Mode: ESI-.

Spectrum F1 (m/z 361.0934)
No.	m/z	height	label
1	137.0610	1.00	C8H9O2-
2	113.0246	0.91	C5H5O3-
3	59.0139	0.70	C2H3O2-
4	69.0346	0.54	C4H5O-
5	229.1238	0.42	C15H17O2-
6	151.0405	0.35	C8H7O3-
7	171.0817	0.33	C12H11O-
8	213.0924	0.31	C14H13O2-
9	57.0346	0.29	C3H5O-
10	273.1128	0.28	C16H17O4-
11	79.0554	0.26	C6H7-
12	211.1131	0.26	C15H15O-
13	157.0659	0.22	C11H9O-
14	181.0507	0.21	C9H9O4-
15	122.0375	0.21	C7H6O2-•
16	107.0506	0.18	C7H7O-
17	89.0246	0.18	C3H5O3-
18	165.0560	0.18	C9H9O3-
19	71.0140	0.17	C3H3O2-
20	141.0712	0.17	C11H9-
21	121.0658	0.16	C8H9O-
22	195.0815	0.13	C14H11O-
23	159.0815	0.13	C11H11O-
24	101.0246	0.11	C4H5O3-
25	185.0612	0.11	C12H9O2-
26	119.0353	0.10	C4H7O4-
27	187.1131	0.09
28	133.0296	0.08	C8H5O2-
What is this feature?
Ion C18H17O8-, likely [M-H]- of C18H18O8; structure open. Estimated probability 0.75. CE 27.5.

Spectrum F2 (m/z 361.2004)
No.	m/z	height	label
1	275.2016	1.00	C18H27O2-
2	293.2125	0.68
3	171.1028	0.61	C9H15O3-
4	361.2014	0.37	C21H29O5- (precursor)
5	315.1944	0.25
6	121.1025	0.22	C9H13-
7	276.2046	0.08
8	354.7180	0.07
9	59.0138	0.07	C2H3O2-
10	294.2151	0.06
11	202.9894	0.06
12	204.1772	0.05
13	68.0609	0.05
14	146.1932	0.05
15	135.8666	0.05
16	160.9777	0.05
17	207.9954	0.05
18	69.9254	0.04
Best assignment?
Ion formula probably C21H29O5-. Estimated probability 0.77. CE 27.5.

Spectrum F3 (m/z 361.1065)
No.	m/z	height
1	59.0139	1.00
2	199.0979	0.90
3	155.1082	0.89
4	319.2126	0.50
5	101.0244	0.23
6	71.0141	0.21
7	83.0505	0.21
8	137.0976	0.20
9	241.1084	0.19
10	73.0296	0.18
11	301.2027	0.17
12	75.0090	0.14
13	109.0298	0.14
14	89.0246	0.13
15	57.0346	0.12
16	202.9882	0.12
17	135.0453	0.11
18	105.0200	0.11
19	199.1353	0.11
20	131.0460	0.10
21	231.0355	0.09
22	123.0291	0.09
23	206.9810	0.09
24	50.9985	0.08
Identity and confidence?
By mass alone: 155.1082 C9H15O2-, 137.0976 C9H13O-, 109.0298 C6H5O2-, 105.0200 C3H5O4-, 101.0244 C4H5O3-, 89.0246 C3H5O3-, 83.0505 C5H7O-, 75.0090 C2H3O3-, 73.0296 C3H5O2-, 71.0141 C3H3O2-, 59.0139 C2H3O2-, 57.0346 C3H5O-. Candidate ion formulas, none certain: C14H21N2O7S- (82% of fragment height). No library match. CE 27.5.

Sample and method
Study organism: Clematis chinensis
Instrument: Q Exactive
Data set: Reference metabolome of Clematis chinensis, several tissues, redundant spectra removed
